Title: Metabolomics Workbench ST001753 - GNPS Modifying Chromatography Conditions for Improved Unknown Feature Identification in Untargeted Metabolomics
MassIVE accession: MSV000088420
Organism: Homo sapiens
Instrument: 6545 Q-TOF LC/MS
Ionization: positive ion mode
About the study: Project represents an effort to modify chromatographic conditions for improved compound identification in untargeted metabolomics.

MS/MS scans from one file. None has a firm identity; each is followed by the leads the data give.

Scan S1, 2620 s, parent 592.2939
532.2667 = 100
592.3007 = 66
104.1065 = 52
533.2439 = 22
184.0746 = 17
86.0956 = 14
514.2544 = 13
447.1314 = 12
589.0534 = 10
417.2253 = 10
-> Small ions: 104.1065 C5H14NO+, 86.0956 C5H12N+. Possible markers: 104.1065 (choline).

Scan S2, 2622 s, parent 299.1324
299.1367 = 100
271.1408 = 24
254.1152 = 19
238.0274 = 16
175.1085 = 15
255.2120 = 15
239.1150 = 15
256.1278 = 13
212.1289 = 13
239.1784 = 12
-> Unassigned.

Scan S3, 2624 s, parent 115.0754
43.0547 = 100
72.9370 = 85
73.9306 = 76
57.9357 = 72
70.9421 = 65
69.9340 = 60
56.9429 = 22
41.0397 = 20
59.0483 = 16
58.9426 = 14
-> Ion formula C6H11O2+; adduct and structure open. Some main peaks are unassigned, so the spectrum may be mixed.

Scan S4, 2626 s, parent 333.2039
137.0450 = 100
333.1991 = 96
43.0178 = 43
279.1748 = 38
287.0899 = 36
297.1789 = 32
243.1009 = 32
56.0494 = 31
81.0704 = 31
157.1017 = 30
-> Small ions: 56.0494 C3H6N+, 43.0178 C2H3O+.

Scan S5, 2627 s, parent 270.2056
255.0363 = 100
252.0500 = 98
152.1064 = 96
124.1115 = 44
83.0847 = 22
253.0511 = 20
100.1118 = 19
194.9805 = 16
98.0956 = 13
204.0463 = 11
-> Small ions: 152.1064 C9H14NO+, 124.1115 C8H14N+, 100.1118 C6H14N+, 98.0956 C6H12N+, 83.0847 C6H11+.

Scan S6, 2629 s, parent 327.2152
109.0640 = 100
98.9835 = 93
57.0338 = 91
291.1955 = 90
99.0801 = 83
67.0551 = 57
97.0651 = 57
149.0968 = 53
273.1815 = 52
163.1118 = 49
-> Small ions: 163.1118 C11H15O+, 99.0801 C6H11O+, 97.0651 C6H9O+, 57.0338 C3H5O+.

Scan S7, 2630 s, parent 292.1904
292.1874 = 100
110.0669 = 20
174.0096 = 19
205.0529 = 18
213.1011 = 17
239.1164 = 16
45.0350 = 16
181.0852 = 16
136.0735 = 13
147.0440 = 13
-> No confident match or formula.

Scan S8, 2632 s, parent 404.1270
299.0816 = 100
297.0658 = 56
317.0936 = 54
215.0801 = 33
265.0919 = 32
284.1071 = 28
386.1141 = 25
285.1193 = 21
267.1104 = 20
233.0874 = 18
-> Not annotated.

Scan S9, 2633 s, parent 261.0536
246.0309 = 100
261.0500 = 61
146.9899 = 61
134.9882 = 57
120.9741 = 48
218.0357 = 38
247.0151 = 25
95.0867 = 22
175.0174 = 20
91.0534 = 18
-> Small ions: 91.0534 C7H7+. Possible markers: 91.0534 (benzyl or tropylium).

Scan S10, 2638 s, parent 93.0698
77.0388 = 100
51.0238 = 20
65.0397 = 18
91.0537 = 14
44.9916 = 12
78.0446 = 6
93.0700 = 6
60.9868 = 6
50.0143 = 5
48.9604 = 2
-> Tentative composition C7H9+. This spectrum alone may not be enough to confirm it.
Peak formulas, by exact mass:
- 51.0238 C4H3+ (C3H6 lost)
- 77.0388 C6H5+ (CH4 lost)
- 93.0700 precursor

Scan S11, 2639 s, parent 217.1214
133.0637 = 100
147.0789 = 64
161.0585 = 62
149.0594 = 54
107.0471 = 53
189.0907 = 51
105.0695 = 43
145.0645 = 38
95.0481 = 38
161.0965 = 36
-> Tentative composition C14H17O2+.
Peak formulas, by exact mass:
- 95.0481 C6H7O+
- 105.0695 C8H9+
- 133.0637 C9H9O+ (C5H8O lost)
- 145.0645 C10H9O+ (C4H8O lost)
- 149.0594 C9H9O2+ (C5H8 lost)
- 161.0585 C10H9O2+ (C4H8 lost)
- 161.0965 C11H13O+ (C3H4O lost)
- 189.0907 C12H13O2+ (C2H4 lost)

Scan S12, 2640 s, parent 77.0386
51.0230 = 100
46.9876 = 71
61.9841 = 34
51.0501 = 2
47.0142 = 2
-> Ion formula C6H5+; adduct and structure open. May be an in-source fragment. Some main peaks are unassigned, so the spectrum may be mixed.

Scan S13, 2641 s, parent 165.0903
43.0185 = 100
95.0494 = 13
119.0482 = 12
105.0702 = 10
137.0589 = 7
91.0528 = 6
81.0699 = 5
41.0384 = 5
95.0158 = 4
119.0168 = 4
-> Likely formula C10H12O2 ([M+H]+, ion C10H13O2+).
Ranked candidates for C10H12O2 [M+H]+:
- 3-Phenylpropyl formate, O=COCCCc1ccccc1, p=0.07
- 4-Isopropylbenzoic acid, CC(C)c1ccc(C(=O)O)cc1, p=0.04
- other, p=0.89
Peak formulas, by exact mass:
- 41.0384 C3H5+
- 43.0185 C2H3O+
- 81.0699 C6H9+ (C4H4O2 lost)
- 95.0494 C6H7O+ (C4H6O lost)
- 105.0702 C8H9+ (C2H4O2 lost)
- 119.0482 C8H7O+ (C2H6O lost)
- 137.0589 C8H9O2+ (C2H4 lost)

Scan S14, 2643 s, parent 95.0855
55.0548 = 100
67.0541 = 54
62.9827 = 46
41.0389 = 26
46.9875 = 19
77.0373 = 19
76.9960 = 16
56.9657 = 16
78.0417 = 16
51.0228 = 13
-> Tentative composition C7H11+. This spectrum alone may not be enough to confirm it.
Peak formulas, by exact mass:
- 41.0389 C3H5+ (C4H6 lost)
- 51.0228 C4H3+ (C3H8 lost)
- 55.0548 C4H7+ (C3H4 lost)
- 67.0541 C5H7+ (C2H4 lost)

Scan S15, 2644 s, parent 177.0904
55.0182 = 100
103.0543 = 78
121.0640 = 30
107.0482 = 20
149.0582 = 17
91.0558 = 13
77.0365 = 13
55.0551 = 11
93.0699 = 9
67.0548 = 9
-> Likely formula C11H12O2 ([M+H]+, ion C11H13O2+).
Peak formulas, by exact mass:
- 55.0182 C3H3O+
- 67.0548 C5H7+
- 93.0699 C7H9+ (C4H4O2 lost)
- 103.0543 C8H7+ (C3H6O2 lost)
- 107.0482 C7H7O+ (C4H6O lost)
- 121.0640 C8H9O+ (C3H4O lost)
